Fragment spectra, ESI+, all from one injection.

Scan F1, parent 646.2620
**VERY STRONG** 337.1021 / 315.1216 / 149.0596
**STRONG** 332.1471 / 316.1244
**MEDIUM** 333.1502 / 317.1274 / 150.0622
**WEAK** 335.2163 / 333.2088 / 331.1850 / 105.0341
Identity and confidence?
[2M+NH4]+ of C18H18O5; best candidate, uncertain: Diethylene glycol dibenzoate, O=C(OCCOCCOC(=O)c1ccccc1)c1ccccc1. Another ion of the same compound would help confirm this. Elutes at 5.4 min.
Annotated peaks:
  m/z 332.1471 C18H22NO5+
  m/z 315.1216 C18H19O5+
  m/z 149.0596 C9H9O2+

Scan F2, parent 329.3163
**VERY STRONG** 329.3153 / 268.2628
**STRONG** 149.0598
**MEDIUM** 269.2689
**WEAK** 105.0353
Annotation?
Likely N,N-dimethyl-3-(tetradecanoylamino)propan-1-amine oxide, CCCCCCCCCCCCCC(=O)NCCC[N+](C)(C)[O-] or a close isomer (C19H40N2O2, [M+H]+). Elutes at 5.5 min.
Annotated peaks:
  m/z 329.3153 precursor
  m/z 268.2628 C17H34NO+ loss of C2H7NO
Candidates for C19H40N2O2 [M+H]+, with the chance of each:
  0.74 N,N-dimethyl-3-(tetradecanoylamino)propan-1-amine oxide, CCCCCCCCCCCCCC(=O)NCCC[N+](C)(C)[O-]
  0.26 not listed

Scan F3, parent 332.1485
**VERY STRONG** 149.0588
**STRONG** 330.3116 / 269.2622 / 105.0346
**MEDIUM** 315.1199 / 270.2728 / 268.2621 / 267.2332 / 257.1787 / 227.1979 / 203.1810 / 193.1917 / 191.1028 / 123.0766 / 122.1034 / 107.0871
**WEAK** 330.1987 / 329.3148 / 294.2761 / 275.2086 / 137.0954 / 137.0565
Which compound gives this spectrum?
Ion formula probably C18H22NO5+. Elutes at 5.5 min.
Annotated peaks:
  m/z 315.1199 C18H19O5+ loss of NH3
  m/z 149.0588 C9H9O2+ loss of C9H13NO3
  m/z 105.0346 C7H5O+

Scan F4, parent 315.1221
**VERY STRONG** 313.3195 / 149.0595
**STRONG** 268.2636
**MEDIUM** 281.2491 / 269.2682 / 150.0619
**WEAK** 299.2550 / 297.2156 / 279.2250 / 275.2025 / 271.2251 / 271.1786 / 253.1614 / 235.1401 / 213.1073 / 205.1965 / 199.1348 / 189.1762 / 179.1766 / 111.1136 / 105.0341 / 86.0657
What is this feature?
Likely Diethylene glycol dibenzoate, O=C(OCCOCCOC(=O)c1ccccc1)c1ccccc1 (C18H18O5, [M+H]+). Elutes at 5.5 min.

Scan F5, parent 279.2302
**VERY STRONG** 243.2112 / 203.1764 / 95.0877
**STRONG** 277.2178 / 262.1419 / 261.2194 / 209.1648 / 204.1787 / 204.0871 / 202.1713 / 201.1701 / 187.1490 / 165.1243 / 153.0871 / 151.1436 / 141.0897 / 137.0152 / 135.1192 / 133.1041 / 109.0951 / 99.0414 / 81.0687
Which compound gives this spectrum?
The ion is C18H31O2+. Much of the strong signal is not assigned to this ion. Elutes at 5.5 min.

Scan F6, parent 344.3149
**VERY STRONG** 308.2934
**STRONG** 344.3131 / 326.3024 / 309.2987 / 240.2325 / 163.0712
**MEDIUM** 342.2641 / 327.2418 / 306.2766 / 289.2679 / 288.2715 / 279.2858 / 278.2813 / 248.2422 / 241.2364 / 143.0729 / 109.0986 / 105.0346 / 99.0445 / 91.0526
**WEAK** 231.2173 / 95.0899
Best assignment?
Ion C20H42NO3+, likely [M+H]+ of C20H41NO3; structure open. This scan alone may not settle the call. Elutes at 5.5 min.
Annotated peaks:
  m/z 344.3131 precursor
  m/z 326.3024 C20H40NO2+ loss of H2O
  m/z 308.2934 C20H38NO+ loss of 2 H2O
  m/z 240.2325 C15H30NO+ loss of C5H12O2
  m/z 99.0445 C5H7O2+

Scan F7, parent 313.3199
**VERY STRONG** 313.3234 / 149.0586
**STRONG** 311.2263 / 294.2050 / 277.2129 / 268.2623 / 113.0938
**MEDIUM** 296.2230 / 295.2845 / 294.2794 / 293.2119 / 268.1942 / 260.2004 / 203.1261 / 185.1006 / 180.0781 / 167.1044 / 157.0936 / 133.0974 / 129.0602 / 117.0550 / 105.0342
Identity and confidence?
The ion is C19H41N2O+. This scan alone may not settle the call. Much of the strong signal is not assigned to this ion. Elutes at 5.6 min.

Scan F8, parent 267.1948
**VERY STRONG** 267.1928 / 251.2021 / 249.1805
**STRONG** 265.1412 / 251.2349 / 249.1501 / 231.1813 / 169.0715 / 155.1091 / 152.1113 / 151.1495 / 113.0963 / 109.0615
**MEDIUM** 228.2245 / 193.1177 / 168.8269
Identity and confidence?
Ion formula probably C16H27O3+. Elutes at 5.6 min.

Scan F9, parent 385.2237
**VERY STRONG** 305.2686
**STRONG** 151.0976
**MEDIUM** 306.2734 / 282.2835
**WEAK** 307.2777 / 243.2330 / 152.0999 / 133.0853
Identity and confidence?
[M+H]+ of C17H36O7S; a weak lead is 2-[2-(2-undecoxyethoxy)ethoxy]ethyl hydrogen sulfate, CCCCCCCCCCCOCCOCCOCCOS(=O)(=O)O or something close to it. This scan alone may not settle the call. Elutes at 5.6 min.
Annotated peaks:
  m/z 305.2686 C17H37O4+ loss of SO3
  m/z 151.0976 C6H15O4+
Candidates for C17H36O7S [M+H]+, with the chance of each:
  0.53 2-[2-(2-undecoxyethoxy)ethoxy]ethyl hydrogen sulfate, CCCCCCCCCCCOCCOCCOCCOS(=O)(=O)O
  0.47 not listed

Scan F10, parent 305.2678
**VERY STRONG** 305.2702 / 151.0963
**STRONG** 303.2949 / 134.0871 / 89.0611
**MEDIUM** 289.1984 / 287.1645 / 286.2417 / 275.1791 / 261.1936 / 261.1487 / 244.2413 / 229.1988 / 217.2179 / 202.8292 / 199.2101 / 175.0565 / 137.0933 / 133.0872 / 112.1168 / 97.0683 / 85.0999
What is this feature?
Ion C17H37O4+, likely [M+H]+ of C17H36O4; structure open. Elutes at 5.6 min.

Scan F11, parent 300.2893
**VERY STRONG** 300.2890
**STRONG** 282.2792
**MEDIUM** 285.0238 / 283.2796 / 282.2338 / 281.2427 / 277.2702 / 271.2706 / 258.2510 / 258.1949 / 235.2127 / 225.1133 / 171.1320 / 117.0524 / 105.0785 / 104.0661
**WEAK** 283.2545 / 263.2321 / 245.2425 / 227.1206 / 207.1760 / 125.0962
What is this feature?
Ion C18H38NO2+, likely [M+H]+ of C18H37NO2; structure open. Elutes at 5.6 min.

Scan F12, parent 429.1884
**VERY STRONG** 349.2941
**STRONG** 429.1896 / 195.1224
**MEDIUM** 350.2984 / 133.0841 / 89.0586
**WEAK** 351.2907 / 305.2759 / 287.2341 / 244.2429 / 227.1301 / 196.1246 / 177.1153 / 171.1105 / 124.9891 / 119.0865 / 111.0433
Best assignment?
Ion formula probably C22H30NaO7+. This scan alone may not settle the call. Much of the strong signal is not assigned to this ion. Elutes at 5.6 min.

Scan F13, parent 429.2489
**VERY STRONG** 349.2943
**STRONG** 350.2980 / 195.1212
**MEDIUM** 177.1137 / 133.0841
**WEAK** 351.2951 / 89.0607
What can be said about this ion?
[M+H]+ of C19H40O8S; a weak lead is CCCCCCCCCCCOCCOCCOCCOCCOS(=O)(=O)O or something close to it. Elutes at 5.6 min.
Annotated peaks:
  m/z 349.2943 C19H41O5+ loss of SO3
Candidates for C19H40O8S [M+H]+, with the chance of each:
  0.54 CCCCCCCCCCCOCCOCCOCCOCCOS(=O)(=O)O
  0.46 not listed

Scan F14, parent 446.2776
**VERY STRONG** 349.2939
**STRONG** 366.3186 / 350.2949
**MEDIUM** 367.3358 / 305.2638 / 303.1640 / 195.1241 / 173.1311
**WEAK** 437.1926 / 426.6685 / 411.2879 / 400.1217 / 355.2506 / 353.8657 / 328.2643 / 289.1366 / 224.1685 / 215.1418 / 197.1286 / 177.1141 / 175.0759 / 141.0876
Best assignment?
[M+NH4]+ of C19H40O8S; a weak lead is CCCCCCCCCCCOCCOCCOCCOCCOS(=O)(=O)O or something close to it. Elutes at 5.6 min.
Annotated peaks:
  m/z 349.2939 C19H41O5+ loss of H3NO3S
  m/z 173.1311 C13H17+
Candidates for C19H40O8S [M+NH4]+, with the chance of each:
  0.57 CCCCCCCCCCCOCCOCCOCCOCCOS(=O)(=O)O
  0.43 not listed

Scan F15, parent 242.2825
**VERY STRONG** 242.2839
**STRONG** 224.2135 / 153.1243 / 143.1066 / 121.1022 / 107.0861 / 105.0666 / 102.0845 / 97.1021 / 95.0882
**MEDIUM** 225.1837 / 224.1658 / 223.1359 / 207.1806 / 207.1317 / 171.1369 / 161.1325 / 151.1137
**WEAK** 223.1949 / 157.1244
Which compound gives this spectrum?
The ion is C16H36N+. This scan alone may not settle the call. Elutes at 5.6 min.

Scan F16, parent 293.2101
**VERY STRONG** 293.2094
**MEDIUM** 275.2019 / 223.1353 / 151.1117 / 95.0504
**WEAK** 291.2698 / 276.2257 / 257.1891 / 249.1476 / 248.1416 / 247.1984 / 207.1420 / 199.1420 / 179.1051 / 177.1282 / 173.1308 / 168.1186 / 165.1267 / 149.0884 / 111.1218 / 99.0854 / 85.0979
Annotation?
Ion C18H29O3+, likely [M+H]+ of C18H28O3; structure open. Elutes at 5.6 min.

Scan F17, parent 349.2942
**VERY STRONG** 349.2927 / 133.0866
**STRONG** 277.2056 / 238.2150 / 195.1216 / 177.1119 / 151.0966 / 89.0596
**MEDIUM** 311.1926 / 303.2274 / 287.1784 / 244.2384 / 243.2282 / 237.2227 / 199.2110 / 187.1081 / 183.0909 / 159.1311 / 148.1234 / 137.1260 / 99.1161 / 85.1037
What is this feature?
Ion C19H41O5+, likely [M+H]+ of C19H40O5; structure open. Elutes at 5.6 min.
Annotated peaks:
  m/z 349.2927 precursor
  m/z 237.2227 C16H29O+ loss of C3H12O4
  m/z 195.1216 C8H19O5+ loss of C11H22
  m/z 151.0966 C6H15O4+ loss of C13H26O
  m/z 99.1161 C7H15+
Candidates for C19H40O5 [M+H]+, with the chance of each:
  0.29 2-[2-[2-(2-undecoxyethoxy)ethoxy]ethoxy]ethanol, CCCCCCCCCCCOCCOCCOCCOCCO
  0.08 2-[2-[2-[2-(4-methyldecoxy)ethoxy]ethoxy]ethoxy]ethanol, CCCCCCC(C)CCCOCCOCCOCCOCCO
  0.07 2-[2-[2-[2-(3-methyldecoxy)ethoxy]ethoxy]ethoxy]ethanol, CCCCCCCC(C)CCOCCOCCOCCOCCO
  0.06 2-[2-[2-[2-(2-methyldecoxy)ethoxy]ethoxy]ethoxy]ethanol, CCCCCCCCC(C)COCCOCCOCCOCCO
  0.05 2-[2-[2-[2-(7-methyldecoxy)ethoxy]ethoxy]ethoxy]ethanol, CCCC(C)CCCCCCOCCOCCOCCOCCO
  0.45 not listed

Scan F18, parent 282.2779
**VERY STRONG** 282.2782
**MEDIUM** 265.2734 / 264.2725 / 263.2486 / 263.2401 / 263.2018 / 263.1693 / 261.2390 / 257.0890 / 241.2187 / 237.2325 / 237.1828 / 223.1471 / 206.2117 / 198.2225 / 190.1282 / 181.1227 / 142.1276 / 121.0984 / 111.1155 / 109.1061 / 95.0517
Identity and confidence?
Ion formula probably C18H36NO+. Elutes at 5.7 min.

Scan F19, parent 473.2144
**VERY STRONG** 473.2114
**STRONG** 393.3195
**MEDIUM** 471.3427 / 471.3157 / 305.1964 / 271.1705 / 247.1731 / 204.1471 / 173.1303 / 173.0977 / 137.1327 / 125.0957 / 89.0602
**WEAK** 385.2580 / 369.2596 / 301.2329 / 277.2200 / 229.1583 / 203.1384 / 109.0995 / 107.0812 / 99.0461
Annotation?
Ion formula probably C24H34NaO8+. Elutes at 5.7 min.

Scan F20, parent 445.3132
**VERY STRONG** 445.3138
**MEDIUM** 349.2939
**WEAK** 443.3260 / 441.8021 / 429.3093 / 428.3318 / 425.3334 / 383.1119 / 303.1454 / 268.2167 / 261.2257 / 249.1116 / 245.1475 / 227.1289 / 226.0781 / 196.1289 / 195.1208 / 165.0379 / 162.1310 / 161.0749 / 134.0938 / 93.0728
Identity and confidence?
The ion is C22H46NaO7+. Another ion of the same compound would help confirm this. Elutes at 5.7 min.

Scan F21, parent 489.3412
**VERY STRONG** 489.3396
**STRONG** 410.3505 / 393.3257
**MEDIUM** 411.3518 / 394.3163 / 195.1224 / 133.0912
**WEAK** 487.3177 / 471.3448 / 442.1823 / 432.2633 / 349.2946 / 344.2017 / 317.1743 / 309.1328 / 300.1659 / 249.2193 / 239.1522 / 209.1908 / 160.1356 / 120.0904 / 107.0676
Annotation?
Ion formula probably C26H49O8+. Another ion of the same compound would help confirm this. Elutes at 5.7 min.

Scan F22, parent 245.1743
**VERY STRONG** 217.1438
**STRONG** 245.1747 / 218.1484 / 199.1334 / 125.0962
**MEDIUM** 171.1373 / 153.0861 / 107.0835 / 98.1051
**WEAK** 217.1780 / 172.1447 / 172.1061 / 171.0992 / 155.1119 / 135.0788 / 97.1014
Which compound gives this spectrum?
Likely Diethyl azelate, CCOC(=O)CCCCCCCC(=O)OCC (C13H24O4, [M+H]+). Elutes at 5.7 min.
Annotated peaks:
  m/z 245.1747 precursor
  m/z 217.1438 C11H21O4+ loss of C2H4
  m/z 199.1334 C11H19O3+ loss of C2H6O
  m/z 171.1373 C10H19O2+ loss of C3H6O2
  m/z 125.0962 C8H13O+ loss of C5H12O3
Candidates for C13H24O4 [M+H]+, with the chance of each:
  0.81 Diethyl azelate, CCOC(=O)CCCCCCCC(=O)OCC
  0.19 not listed

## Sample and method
Organism: Homo sapiens
Acquired on: maXis
Preparation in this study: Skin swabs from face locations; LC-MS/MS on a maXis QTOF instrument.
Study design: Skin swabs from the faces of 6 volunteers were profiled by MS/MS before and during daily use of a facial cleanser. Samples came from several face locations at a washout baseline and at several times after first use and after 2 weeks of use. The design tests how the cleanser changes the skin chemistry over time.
Sample metadata: treatment: Colgate facial cleanser; material: facial skin swab; time: day 1, 24 hours after first use
Data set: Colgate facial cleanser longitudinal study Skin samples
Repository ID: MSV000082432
